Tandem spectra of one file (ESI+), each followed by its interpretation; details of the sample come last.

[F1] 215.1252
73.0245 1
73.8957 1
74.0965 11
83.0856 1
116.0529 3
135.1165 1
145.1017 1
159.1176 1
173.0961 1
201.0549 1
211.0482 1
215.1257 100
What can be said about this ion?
Tentative composition C9H20NaO4+. Possibly formed in the source. Observed at 1294 s.

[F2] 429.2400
73.9222 5
113.9719 4
142.9384 5
174.0888 4
195.1496 22 C11H19N2O+
207.0918 100 C14H11N2+
324.3263 7
325.3297 15
325.9440 5
326.3320 41
361.0841 9
397.1413 5
Identity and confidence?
Tentative composition C25H29N6O+. (p = 0.81). Observed at 1297 s.

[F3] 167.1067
79.0543 11 C6H7+
84.9598 90
93.0701 23 C7H9+
102.9709 12
107.0857 78 C8H11+
109.0649 12 C7H9O+
121.1013 38 C9H13+
126.0917 11
139.0756 12 C8H11O2+
139.1119 12 C9H15O+
149.0235 41
149.0602 12
149.0963 38 C10H13O+
167.1069 100 precursor
Best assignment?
The ion is C10H15O2+. This scan alone may not settle the call. (p = 0.98). Observed at 1637 s.

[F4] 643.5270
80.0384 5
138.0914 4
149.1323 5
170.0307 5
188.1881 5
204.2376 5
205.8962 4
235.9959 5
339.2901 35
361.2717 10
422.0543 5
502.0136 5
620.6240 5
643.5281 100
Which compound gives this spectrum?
Tentative composition C39H72NaO5+. Observed at 1409 s.

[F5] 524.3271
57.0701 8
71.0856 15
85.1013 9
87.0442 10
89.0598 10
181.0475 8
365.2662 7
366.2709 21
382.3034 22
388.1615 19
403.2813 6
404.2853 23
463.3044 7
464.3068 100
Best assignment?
The ion is C27H48NaO8+. The selected precursor is its M+1 isotope peak. Observed at 1276 s.

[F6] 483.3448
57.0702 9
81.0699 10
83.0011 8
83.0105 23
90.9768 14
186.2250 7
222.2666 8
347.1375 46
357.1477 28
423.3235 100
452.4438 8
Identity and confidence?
Mass differences fit C2H4O2 to 423.3235. By mass alone: 81.0699 C6H9+, 57.0702 C4H9+. Observed at 1381 s.

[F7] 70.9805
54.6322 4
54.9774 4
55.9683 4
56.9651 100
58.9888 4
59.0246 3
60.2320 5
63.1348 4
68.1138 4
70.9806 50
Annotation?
Reads as inorganic or metal-containing ion. (p = 0.65). Observed at 1492 s.

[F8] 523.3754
57.0702 6 C4H9+
71.0857 6 C5H11+
83.0105 17 C2H4NaO2+
85.1013 5 C6H13+
89.0599 6
95.0858 6 C7H11+
109.1015 8 C8H13+
149.0940 50 C8H14NaO+
337.2498 4
387.1581 65
463.3040 5
463.3552 100 C30H48NaO2+
481.3640 3
523.3773 91 precursor
What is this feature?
Tentative composition C32H52NaO4+. (p = 0.84). Observed at 1300 s.

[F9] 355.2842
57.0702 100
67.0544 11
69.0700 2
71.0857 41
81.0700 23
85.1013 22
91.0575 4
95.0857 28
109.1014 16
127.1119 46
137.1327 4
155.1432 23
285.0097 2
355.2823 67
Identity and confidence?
Formula candidates: C21H39O4+ (88% of fragment height). If right, neutral C21H38O4, [M+H]+. If C21H39O4+: main product ions: 155.1432 C10H19O+, 137.1327 C10H17+, 127.1119 C8H15O+, 109.1014 C8H13+, 95.0857 C7H11+, 85.1013 C6H13+, 81.0700 C6H9+, 71.0857 C5H11+, 67.0544 C5H7+, 57.0702 C4H9+. Observed at 1472 s.

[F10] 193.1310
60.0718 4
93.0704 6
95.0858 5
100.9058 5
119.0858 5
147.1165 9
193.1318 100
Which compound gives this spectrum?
The ion is C9H18N2NaO+. This ion alone may not settle the call. Observed at 1295 s.

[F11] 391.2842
57.0702 39 C4H9+
64.9775 38
69.0700 24 C5H9+
71.0856 46 C5H11+
81.0701 36 C6H9+
83.0858 27 C6H11+
95.0857 47 C7H11+
97.1014 27 C7H13+
121.1015 36 C9H13+
125.0960 25 C8H13O+
137.0963 51 C9H13O+
149.0234 100 C8H5O3+
163.1122 37 C11H15O+
323.1612 26
Best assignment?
Ion C24H39O4+, likely [M+H]+ of C24H38O4; structure open. (p = 0.84). Observed at 1356 s.

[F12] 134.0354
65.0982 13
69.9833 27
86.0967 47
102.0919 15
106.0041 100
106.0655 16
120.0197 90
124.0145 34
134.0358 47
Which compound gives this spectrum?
Mass differences fit C2H4 to 106.0041. Observed at 1476 s.

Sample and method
Mass spectrometer: Q Exactive HF
Method: LC-HRMS Q Exactive HF, positive mode
Material: river surface water
Extract: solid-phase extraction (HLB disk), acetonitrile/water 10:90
Setting: river, Luxembourg monitoring
Dataset: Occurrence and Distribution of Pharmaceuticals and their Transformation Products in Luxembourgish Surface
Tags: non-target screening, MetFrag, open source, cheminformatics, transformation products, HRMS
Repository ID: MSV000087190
